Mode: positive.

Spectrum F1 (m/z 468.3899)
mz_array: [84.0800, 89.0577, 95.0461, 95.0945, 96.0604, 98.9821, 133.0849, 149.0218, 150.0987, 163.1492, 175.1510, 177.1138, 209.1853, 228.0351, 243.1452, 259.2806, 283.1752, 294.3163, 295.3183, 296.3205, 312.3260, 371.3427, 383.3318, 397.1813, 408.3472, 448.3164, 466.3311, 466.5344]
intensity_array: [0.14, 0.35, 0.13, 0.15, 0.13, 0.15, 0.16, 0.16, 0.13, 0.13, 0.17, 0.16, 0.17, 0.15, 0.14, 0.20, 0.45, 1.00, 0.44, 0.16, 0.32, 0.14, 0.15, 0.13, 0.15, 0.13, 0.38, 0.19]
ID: Tentative composition C24H54NO7+. Much of the strong signal is not assigned to this ion. RT = 7.6 min

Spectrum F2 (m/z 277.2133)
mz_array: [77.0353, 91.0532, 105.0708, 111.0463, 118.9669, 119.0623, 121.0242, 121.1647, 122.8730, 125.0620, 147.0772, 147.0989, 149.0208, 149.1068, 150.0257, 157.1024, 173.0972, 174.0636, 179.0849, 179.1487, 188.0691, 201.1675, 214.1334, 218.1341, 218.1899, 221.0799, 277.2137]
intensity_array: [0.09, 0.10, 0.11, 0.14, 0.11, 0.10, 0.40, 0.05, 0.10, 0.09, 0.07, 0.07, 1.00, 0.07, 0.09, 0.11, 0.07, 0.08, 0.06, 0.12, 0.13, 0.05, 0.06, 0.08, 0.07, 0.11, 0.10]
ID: No confident formula. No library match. RT = 7.7 min

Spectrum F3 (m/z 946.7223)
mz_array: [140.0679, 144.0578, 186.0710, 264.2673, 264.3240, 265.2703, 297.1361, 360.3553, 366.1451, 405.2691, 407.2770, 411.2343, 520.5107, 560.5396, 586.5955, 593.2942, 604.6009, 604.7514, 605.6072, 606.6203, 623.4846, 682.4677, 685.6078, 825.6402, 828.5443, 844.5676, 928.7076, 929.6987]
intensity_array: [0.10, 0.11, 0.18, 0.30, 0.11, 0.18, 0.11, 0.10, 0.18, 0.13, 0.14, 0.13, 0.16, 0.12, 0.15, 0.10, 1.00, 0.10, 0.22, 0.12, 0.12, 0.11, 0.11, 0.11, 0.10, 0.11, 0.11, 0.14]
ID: C52H100NO13+; most likely C52H99NO13 as [M+H]+. No structure assigned. Class: Sphingolipids. (p = 0.82). RT = 8.4 min.
Fragment ions: 144.0578: C10H8O+• | 264.2673: C18H34N+ | 297.1361: C18H19NO3+• | 366.1451: C22H22O5+• | 407.2770: C24H39O5+ | 560.5396: C37H70NO2+ | 604.6009: C40H78NO2+ | 606.6203: C40H80NO2+ | 623.4846: C37H67O7+ | 825.6402: C48H89O10+ | 928.7076: C52H98NO12+

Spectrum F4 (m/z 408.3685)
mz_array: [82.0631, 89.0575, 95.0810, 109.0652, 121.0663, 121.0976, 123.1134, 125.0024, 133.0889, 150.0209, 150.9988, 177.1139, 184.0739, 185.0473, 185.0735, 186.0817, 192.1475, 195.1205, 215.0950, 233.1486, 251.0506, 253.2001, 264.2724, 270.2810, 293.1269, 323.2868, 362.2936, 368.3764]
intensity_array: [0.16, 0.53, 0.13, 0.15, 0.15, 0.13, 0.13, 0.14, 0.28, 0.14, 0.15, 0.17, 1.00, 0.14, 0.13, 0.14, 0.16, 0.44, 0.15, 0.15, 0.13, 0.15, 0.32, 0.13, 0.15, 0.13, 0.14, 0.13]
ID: Low-mass fragments fit 109.0652 C7H9O+. No confident formula. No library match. RT = 8.6 min

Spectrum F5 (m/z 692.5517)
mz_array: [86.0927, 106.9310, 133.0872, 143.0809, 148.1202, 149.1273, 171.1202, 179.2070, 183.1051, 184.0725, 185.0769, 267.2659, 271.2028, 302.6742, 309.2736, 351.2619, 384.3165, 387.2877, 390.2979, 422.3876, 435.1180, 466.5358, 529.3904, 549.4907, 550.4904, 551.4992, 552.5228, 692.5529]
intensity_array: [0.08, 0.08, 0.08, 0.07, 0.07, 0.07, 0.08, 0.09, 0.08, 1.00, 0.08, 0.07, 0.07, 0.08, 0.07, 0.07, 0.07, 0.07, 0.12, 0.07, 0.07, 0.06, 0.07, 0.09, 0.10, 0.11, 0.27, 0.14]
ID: Low-mass fragments fit 149.1273 C6H17N2O2+, 143.0809 C6H11N2O2+. No confident formula. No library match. RT = 8.9 min

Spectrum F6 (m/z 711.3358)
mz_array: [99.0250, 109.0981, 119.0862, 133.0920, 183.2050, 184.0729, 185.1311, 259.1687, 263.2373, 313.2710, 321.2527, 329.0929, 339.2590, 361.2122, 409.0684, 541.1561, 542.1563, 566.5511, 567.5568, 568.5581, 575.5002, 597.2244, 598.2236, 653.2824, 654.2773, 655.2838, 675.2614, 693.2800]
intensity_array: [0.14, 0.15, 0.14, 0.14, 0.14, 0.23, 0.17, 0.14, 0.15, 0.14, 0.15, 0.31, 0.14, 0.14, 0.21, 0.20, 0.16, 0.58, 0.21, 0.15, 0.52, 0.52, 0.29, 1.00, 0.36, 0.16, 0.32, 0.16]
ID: Low-mass fragments fit 119.0862 C9H11+. No confident formula. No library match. RT = 9.4 min

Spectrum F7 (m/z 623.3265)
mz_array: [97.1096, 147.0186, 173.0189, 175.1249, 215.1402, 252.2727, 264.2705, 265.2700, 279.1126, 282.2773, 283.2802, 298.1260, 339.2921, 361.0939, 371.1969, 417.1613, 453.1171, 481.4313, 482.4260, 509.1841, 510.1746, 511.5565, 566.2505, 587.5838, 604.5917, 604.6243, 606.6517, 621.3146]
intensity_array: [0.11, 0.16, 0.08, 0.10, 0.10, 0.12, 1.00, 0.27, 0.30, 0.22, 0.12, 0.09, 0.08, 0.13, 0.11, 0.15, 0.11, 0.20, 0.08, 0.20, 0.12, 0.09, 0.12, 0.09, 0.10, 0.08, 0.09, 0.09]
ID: No confident formula. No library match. RT = 9.9 min

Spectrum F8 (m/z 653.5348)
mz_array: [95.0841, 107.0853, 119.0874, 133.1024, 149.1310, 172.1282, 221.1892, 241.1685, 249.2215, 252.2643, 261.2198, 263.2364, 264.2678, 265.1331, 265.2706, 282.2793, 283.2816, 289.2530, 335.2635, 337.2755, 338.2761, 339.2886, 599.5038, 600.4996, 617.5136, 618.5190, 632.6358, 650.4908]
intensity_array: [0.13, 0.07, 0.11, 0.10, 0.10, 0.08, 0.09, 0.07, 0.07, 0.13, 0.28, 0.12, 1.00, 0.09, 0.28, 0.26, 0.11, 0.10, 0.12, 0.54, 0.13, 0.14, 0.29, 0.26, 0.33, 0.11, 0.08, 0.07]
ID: Tentative composition C39H73O7+. A better scan would help confirm this. RT = 10.0 min

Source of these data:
Study organism: Pseudomonas aeruginosa group
MS platform: maXis
Run details: health: cystic fibrosis; setting: pH 6; material: sputum culture in artificial CF medium
Project: WinCF pH Experiments
Tags: cystic fibrosis
